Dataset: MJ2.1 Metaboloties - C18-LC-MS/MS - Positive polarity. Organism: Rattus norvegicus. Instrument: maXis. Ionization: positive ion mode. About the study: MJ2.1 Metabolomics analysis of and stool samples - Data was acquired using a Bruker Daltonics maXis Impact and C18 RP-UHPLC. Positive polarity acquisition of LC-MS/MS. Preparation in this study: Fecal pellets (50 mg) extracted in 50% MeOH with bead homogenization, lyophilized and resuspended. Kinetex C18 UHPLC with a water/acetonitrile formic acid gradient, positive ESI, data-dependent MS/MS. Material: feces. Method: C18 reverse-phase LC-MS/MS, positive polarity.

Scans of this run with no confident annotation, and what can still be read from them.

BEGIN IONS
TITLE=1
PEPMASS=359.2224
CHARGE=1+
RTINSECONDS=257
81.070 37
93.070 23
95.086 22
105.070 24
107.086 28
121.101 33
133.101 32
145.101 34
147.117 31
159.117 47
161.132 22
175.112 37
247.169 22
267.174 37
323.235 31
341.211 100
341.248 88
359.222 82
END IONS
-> Ion C22H31O4+, likely [M+H]+ of C22H30O4; structure open. Likely class: Steroids and steroid derivatives.
Peaks: m/z 81.070 C6H9+; m/z 93.070 C7H9+; m/z 95.086 C7H11+; m/z 105.070 C8H9+; m/z 107.086 C8H11+; m/z 121.101 C9H13+; m/z 133.101 C10H13+; m/z 145.101 C11H13+; m/z 147.117 C11H15+; m/z 159.117 C12H15+; m/z 161.132 C12H17+; m/z 175.112 C12H15O+; m/z 247.169 C16H23O2+; m/z 267.174 C19H23O+ loss of C3H8O3; m/z 341.211 C22H29O3+ loss of H2O; m/z 359.222 precursor
Chance of each structure for C22H30O4 [M+H]+: 0.10 Canrenoic acid, CC12CCC(=O)C=C1C=CC1C2CCC2(C)C1CCC2(O)CCC(=O)O; 0.06 9alpha-hydroxy-3-oxo-23,24-bisnorchola-1,4-dien-22-oate, CC(C(=O)O)C1CCC2C3CCC4=CC(=O)C=CC4(C)C3(O)CCC12C; 0.05 CC12CCC(=O)CC1C(=O)CC1C2CCC2(C)C1CCC21CCC(=O)O1; 0.79 something else

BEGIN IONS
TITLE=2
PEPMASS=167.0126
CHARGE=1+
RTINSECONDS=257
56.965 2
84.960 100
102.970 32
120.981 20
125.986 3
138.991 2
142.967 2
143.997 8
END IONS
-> Likely inorganic or metal-containing ion.

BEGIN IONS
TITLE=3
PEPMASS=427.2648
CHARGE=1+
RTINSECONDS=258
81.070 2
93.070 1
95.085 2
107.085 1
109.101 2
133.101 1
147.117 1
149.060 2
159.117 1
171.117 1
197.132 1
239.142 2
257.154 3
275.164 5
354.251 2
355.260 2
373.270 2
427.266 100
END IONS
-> Low-mass fragments fit 171.117 C13H15+, 159.117 C12H15+, 147.117 C11H15+, 133.101 C10H13+, 109.101 C8H13+, 107.085 C8H11+, 95.085 C7H11+, 93.070 C7H9+, 81.070 C6H9+. Formula: undetermined. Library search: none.

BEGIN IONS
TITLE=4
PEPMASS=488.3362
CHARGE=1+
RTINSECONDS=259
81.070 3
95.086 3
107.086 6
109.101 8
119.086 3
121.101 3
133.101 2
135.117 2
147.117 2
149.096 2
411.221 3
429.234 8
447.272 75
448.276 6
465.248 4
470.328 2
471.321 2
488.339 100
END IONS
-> Ion formula C29H46NO5+; adduct and structure open. Another ion of the same compound would help confirm this.

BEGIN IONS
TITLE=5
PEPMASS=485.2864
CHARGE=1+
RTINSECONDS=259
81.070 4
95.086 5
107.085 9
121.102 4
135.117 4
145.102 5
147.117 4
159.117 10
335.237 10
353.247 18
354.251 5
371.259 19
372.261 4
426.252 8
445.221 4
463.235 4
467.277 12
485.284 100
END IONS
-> Mass differences fit H2O to 467.277. Low-mass fragments fit 159.117 C12H15+, 147.117 C11H15+, 145.102 C11H13+, 135.117 C10H15+, 121.102 C9H13+, 107.085 C8H11+, 95.086 C7H11+, 81.070 C6H9+. Formula: undetermined. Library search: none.

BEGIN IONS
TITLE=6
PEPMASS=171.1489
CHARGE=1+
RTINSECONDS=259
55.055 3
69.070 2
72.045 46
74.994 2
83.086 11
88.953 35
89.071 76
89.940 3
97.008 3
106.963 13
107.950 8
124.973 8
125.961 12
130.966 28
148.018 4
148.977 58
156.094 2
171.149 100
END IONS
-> Ion formula C9H19N2O+; adduct and structure open.

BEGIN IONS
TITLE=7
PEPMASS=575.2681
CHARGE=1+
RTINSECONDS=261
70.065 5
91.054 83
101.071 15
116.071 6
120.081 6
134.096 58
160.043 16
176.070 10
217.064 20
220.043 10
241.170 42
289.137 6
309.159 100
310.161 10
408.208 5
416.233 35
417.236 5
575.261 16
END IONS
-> [M+H]+ of C32H38N4O4S, probably CC1(C)SC(C(NC(=O)Cc2ccccc2)C(=O)N(CCNCc2ccccc2)Cc2ccccc2)NC1C(=O)O. Likely class: Carboxylic acids and derivatives.
Peaks: m/z 70.065 C4H8N+; m/z 91.054 C7H7+ benzyl/tropylium; m/z 101.071 C4H9N2O+; m/z 116.071 C5H10NO2+; m/z 120.081 C8H10N+ from *CNCc1ccccc1; m/z 134.096 C9H12N+ from *CCNCc1ccccc1; m/z 160.043 C6H10NO2S+ from *C1NC(C(=O)O)C(C)(C)S1; m/z 176.070 C10H10NO2+; m/z 220.043 C11H10NO2S+; m/z 241.170 C16H21N2+ from *N(CCNCc1ccccc1)Cc1ccccc1; m/z 289.137 C16H21N2OS+; m/z 408.208 C27H26N3O+; m/z 416.233 C26H30N3O2+ from *C(NC(=O)Cc1ccccc1)C(=O)N(CCNCc1ccccc1)Cc1ccccc1
Chance of each structure for C32H38N4O4S [M+H]+: 0.75 CC1(C)SC(C(NC(=O)Cc2ccccc2)C(=O)N(CCNCc2ccccc2)Cc2ccccc2)NC1C(=O)O; 0.25 something else

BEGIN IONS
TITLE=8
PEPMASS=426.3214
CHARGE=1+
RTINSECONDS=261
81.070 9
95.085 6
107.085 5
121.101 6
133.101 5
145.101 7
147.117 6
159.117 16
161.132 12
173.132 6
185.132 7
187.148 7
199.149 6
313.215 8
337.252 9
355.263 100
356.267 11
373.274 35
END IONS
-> [M+NH4]+ of C24H40O5, probably Muricholic acid, CC(CCC(=O)O)C1CCC2C3C(O)C(O)C4CC(O)CCC4(C)C3CCC12C. Likely class: Steroids and steroid derivatives.
Peaks: m/z 81.070 C6H9+; m/z 95.085 C7H11+; m/z 107.085 C8H11+; m/z 121.101 C9H13+; m/z 133.101 C10H13+; m/z 145.101 C11H13+; m/z 147.117 C11H15+; m/z 159.117 C12H15+; m/z 161.132 C12H17+; m/z 173.132 C13H17+; m/z 185.132 C14H17+; m/z 187.148 C14H19+; m/z 199.149 C15H19+; m/z 313.215 C21H29O2+; m/z 337.252 C24H33O+ loss of H11NO4; m/z 355.263 C24H35O2+ loss of H9NO3; m/z 373.274 C24H37O3+ loss of 2 H2O + NH3
Chance of each structure for C24H40O5 [M+NH4]+: 0.72 Muricholic acid, CC(CCC(=O)O)C1CCC2C3C(O)C(O)C4CC(O)CCC4(C)C3CCC12C; 0.05 CC(CCC(=O)O)C1CCC2C3C(O)CC4CC(O)CCC4(C)C3C(O)CC12C; 0.23 something else
